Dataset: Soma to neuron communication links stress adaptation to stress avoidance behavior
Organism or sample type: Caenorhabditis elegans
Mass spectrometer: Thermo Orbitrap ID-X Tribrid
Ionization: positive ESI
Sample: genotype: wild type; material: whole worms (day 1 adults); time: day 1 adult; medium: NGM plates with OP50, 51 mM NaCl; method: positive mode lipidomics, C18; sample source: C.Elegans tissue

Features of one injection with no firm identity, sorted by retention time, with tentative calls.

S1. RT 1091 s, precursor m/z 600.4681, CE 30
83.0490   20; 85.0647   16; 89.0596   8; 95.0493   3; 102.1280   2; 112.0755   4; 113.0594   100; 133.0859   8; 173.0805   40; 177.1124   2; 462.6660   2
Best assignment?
Likely Polidocanol, CCCCCCCCCCCCOCCOCCOCCOCCOCCOCCOCCOCCOCCO or a close isomer (C30H62O10, [M+NH4]+). The spectrum may be mixed.
Annotated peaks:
- 83.0490 C5H7O+
- 85.0647 C5H9O+
- 89.0596 C4H9O2+
- 113.0594 C6H9O2+
- 133.0859 C6H13O3+
- 173.0805 C8H13O4+
Possible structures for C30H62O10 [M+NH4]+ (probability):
- Polidocanol, CCCCCCCCCCCCOCCOCCOCCOCCOCCOCCOCCOCCOCCO (0.70)
- not listed (0.30)

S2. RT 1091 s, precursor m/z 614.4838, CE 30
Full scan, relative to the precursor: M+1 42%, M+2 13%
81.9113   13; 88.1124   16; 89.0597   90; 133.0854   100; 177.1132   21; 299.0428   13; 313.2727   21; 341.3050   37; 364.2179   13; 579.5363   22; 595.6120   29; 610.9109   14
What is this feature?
[M+NH4]+ of C31H64O10; a weak lead is CCCCCCCCCCCCCOCCOCCOCCOCCOCCOCCOCCOCCOCCO or something close to it.
Annotated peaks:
- 89.0597 C4H9O2+
- 133.0854 C6H13O3+
- 313.2727 C19H37O3+
Possible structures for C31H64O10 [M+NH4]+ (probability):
- CCCCCCCCCCCCCOCCOCCOCCOCCOCCOCCOCCOCCOCCO (0.35)
- not listed (0.65)

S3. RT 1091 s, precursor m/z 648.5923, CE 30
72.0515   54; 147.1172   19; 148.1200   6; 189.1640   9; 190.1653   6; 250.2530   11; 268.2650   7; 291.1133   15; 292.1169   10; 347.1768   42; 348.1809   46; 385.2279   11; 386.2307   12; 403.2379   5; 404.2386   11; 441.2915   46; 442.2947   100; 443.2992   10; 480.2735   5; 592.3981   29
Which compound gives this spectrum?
Best ion formula, uncertain: C41H78NO4+. This ion alone may not settle the call. The spectrum may be mixed.

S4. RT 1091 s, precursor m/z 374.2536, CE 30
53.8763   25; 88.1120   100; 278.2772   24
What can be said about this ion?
Best ion formula, uncertain: C19H36NO6+. This scan alone may not settle the call. The spectrum may be mixed.
Annotated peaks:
- 88.1120 C5H14N+

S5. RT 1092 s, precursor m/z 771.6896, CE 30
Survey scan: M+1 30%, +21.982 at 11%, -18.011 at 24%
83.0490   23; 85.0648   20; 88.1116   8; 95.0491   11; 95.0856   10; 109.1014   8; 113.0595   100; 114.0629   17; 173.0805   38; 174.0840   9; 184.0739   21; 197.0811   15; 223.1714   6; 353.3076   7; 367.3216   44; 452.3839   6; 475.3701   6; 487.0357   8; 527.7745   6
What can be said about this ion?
Best ion formula, uncertain: C46H92NO7+. The selected precursor is its M+1 isotope peak.

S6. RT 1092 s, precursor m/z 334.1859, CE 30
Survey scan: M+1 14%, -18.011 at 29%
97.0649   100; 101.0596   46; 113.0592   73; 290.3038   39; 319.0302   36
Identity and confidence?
Best ion formula, uncertain: C15H28NO7+.
Annotated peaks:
- 97.0649 C6H9O+
- 101.0596 C5H9O2+
- 113.0592 C6H9O2+

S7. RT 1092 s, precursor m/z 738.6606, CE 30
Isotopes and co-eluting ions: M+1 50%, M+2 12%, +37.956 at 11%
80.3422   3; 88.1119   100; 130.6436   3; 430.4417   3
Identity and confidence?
Best ion formula, uncertain: C45H88NO6+. This scan alone may not settle the call.
Annotated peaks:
- 88.1119 C5H14N+

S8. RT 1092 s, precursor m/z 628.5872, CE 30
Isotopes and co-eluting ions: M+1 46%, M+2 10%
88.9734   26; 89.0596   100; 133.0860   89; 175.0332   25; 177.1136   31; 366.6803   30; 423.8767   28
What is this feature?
Best ion formula, uncertain: C38H78NO5+.

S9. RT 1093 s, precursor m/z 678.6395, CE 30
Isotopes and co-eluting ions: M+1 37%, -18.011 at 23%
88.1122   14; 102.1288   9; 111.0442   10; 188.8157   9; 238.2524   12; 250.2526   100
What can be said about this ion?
Best ion formula, uncertain: C43H84NO4+.
Annotated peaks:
- 88.1122 C5H14N+
- 111.0442 C6H7O2+
- 238.2524 C16H32N+
- 250.2526 C17H32N+

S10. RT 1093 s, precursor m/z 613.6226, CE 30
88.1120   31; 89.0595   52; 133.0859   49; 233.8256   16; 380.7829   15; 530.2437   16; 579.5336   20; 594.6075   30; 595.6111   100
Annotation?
Neutral losses: H2O to 595.6111. Fragments with one fitting formula: 133.0859 C6H13O3+, 89.0595 C4H9O2+, 88.1120 C5H14N+.

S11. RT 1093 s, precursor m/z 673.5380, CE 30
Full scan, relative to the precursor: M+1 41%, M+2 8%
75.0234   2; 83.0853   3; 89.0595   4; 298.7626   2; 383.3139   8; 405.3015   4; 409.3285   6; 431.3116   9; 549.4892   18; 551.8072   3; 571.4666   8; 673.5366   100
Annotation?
Ion formula C40H74NaO6+; adduct and structure open.

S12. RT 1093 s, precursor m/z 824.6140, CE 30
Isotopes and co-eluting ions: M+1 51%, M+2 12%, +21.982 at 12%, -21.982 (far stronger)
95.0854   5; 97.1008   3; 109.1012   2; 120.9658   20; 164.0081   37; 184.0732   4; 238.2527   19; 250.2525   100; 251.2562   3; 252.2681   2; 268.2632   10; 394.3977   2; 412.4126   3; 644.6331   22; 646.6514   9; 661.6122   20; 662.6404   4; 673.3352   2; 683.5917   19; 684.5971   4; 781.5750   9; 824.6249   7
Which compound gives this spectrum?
Best ion formula, uncertain: C45H88NNaO8P+.
Annotated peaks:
- 95.0854 C7H11+
- 164.0081 C2H8NNaO4P+
- 238.2527 C16H32N+
- 250.2525 C17H32N+
- 268.2632 C17H34NO+
- 644.6331 C43H82NO2+
- 661.6122 C43H81O4+
- 662.6404 C41H85NNaO3+
- 683.5917 C43H80NaO4+

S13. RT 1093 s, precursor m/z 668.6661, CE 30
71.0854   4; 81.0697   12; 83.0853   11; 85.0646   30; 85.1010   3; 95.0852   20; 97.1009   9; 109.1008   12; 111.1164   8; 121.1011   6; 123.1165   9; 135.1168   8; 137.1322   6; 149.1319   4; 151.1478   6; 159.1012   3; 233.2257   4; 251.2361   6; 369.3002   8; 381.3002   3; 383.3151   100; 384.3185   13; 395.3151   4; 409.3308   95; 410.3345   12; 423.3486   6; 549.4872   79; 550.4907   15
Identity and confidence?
Fragments with one fitting formula: 151.1478 C11H19+, 137.1322 C10H17+, 135.1168 C10H15+, 123.1165 C9H15+, 121.1011 C9H13+, 111.1164 C8H15+, 109.1008 C8H13+, 97.1009 C7H13+, 95.0852 C7H11+, 85.0646 C5H9O+, 83.0853 C6H11+, 81.0697 C6H9+. The spectrum may be mixed.

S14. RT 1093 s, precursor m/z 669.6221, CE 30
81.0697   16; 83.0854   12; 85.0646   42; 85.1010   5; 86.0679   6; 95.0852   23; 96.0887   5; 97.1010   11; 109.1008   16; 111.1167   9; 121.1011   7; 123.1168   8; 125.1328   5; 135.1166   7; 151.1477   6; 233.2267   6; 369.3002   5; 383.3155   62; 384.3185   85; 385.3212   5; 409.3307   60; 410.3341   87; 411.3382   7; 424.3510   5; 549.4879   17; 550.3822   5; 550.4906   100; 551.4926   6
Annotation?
Best ion formula, uncertain: C41H82NO5+. The selected precursor is its M+1 isotope peak. The spectrum may be mixed.

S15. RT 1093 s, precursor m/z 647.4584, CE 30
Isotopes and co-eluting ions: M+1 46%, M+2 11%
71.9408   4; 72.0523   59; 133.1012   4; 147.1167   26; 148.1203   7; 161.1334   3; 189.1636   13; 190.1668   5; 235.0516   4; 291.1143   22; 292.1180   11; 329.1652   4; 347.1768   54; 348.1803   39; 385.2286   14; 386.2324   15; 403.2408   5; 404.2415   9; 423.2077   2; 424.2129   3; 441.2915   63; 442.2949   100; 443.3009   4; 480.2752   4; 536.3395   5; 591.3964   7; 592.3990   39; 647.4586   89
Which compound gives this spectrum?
C42H64O3P+; most likely C42H63O3P as [M+H]+. No structure assigned.

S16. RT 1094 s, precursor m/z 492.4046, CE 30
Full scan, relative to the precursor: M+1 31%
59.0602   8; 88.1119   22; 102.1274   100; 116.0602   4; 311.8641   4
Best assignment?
Best ion formula, uncertain: C30H54NO4+.
Annotated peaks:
- 88.1119 C5H14N+
- 102.1274 C6H16N+

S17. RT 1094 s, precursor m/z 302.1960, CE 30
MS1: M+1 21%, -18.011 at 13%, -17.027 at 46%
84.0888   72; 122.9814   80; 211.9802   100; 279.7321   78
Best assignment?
Best ion formula, uncertain: C15H28NO5+. Some main peaks are unassigned, so the spectrum may be mixed.

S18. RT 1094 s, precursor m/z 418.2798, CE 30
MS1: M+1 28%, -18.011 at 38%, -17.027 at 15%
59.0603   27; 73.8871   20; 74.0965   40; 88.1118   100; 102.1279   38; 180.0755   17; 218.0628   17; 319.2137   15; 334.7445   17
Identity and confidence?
Best ion formula, uncertain: C21H40NO7+. This scan alone may not settle the call.
Annotated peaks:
- 74.0965 C4H12N+
- 88.1118 C5H14N+
- 102.1279 C6H16N+
- 319.2137 C19H29NO3+•

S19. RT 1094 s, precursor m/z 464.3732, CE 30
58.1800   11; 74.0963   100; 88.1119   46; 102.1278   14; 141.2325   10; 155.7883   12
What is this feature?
Ion formula C28H50NO4+; adduct and structure open. The spectrum may be mixed.
Annotated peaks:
- 74.0963 C4H12N+
- 88.1119 C5H14N+
- 102.1278 C6H16N+
